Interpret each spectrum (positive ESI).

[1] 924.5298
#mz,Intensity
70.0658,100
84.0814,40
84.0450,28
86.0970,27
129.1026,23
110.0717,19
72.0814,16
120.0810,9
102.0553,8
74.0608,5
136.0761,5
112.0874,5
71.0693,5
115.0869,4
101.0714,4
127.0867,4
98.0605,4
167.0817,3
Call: By mass alone: 129.1026 C6H13N2O+, 120.0810 C8H10N+, 110.0717 C5H8N3+, 102.0553 C4H8NO2+, 86.0970 C5H12N+, 84.0814 C5H10N+, 84.0450 C4H6NO+, 74.0608 C3H8NO+, 72.0814 C4H10N+, 70.0658 C4H8N+. Possible markers: 110.0717 (histidine immonium), 86.0970 (leucine or isoleucine immonium), 84.0814 (lysine or pipecolate immonium). Retention time: 2.3 min.

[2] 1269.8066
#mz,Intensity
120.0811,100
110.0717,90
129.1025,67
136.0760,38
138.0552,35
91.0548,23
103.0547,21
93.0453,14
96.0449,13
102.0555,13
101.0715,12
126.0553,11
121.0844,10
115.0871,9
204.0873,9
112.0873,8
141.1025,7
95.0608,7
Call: By mass alone: 136.0760 C8H10NO+, 126.0553 C6H8NO2+, 120.0811 C8H10N+, 115.0871 C5H11N2O+, 112.0873 C5H10N3+, 110.0717 C5H8N3+, 103.0547 C8H7+, 102.0555 C4H8NO2+, 101.0715 C4H9N2O+, 96.0449 C5H6NO+, 95.0608 C5H7N2+, 93.0453 C5H5N2+, 91.0548 C7H7+. Possible markers: 136.0760 (tyrosine immonium), 120.0811 (phenylalanine immonium), 110.0717 (histidine immonium). Retention time: 2.6 min.

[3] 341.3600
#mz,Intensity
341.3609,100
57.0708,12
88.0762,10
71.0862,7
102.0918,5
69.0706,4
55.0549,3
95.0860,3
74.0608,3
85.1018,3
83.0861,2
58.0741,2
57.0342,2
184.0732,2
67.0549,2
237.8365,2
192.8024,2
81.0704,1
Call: By mass alone: 102.0918 C5H12NO+, 95.0860 C7H11+, 88.0762 C4H10NO+, 85.1018 C6H13+, 83.0861 C6H11+, 81.0704 C6H9+, 74.0608 C3H8NO+, 71.0862 C5H11+, 69.0706 C5H9+, 67.0549 C5H7+, 57.0708 C4H9+, 57.0342 C3H5O+, 55.0549 C4H7+. Retention time: 3.8 min.

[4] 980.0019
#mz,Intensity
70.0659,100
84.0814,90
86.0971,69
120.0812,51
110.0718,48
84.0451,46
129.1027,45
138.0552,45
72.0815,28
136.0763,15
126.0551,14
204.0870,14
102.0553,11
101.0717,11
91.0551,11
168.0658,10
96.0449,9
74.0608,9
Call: By mass alone: 136.0763 C8H10NO+, 129.1027 C6H13N2O+, 120.0812 C8H10N+, 110.0718 C5H8N3+, 102.0553 C4H8NO2+, 101.0717 C4H9N2O+, 96.0449 C5H6NO+, 91.0551 C7H7+, 86.0971 C5H12N+, 84.0814 C5H10N+, 84.0451 C4H6NO+, 74.0608 C3H8NO+, 72.0815 C4H10N+, 70.0659 C4H8N+. Possible markers: 136.0763 (tyrosine immonium), 120.0812 (phenylalanine immonium), 110.0718 (histidine immonium). Retention time: 6.0 min.

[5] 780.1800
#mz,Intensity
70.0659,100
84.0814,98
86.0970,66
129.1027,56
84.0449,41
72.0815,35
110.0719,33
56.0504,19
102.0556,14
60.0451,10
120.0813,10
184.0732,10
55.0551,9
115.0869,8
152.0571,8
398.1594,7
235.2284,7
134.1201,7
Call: By mass alone: 129.1027 C6H13N2O+, 120.0813 C8H10N+, 115.0869 C5H11N2O+, 110.0719 C5H8N3+, 102.0556 C4H8NO2+, 86.0970 C5H12N+, 84.0814 C5H10N+, 84.0449 C4H6NO+, 72.0815 C4H10N+, 70.0659 C4H8N+, 60.0451 C2H6NO+, 55.0551 C4H7+. Possible markers: 110.0719 (histidine immonium), 84.0814 (lysine or pipecolate immonium), 84.0449 (glutamate or glutamine fragment). Retention time: 6.0 min.

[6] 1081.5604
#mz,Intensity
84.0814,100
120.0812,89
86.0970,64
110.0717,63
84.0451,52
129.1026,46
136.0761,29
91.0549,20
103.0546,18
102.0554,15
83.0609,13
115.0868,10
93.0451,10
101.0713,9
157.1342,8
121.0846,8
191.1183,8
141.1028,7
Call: By mass alone: 157.1342 C8H17N2O+, 141.1028 C7H13N2O+, 136.0761 C8H10NO+, 129.1026 C6H13N2O+, 120.0812 C8H10N+, 115.0868 C5H11N2O+, 110.0717 C5H8N3+, 103.0546 C8H7+, 102.0554 C4H8NO2+, 101.0713 C4H9N2O+, 93.0451 C5H5N2+, 91.0549 C7H7+, 86.0970 C5H12N+, 84.0814 C5H10N+, 84.0451 C4H6NO+, 83.0609 C4H7N2+. Possible markers: 136.0761 (tyrosine immonium), 120.0812 (phenylalanine immonium), 110.0717 (histidine immonium). Retention time: 6.0 min.

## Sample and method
Sample origin: Mus musculus
Mass spectrometer: Q Exactive Plus
Preparation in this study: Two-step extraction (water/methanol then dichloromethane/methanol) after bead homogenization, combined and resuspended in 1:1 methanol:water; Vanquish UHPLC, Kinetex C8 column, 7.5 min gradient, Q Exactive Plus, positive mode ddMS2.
Material: lung tissue
Method: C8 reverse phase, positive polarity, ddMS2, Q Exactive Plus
Health: healthy
Treatment: uninfected control
Latitude and longitude as deposited: 35.19 N, 97.44 W
Extract: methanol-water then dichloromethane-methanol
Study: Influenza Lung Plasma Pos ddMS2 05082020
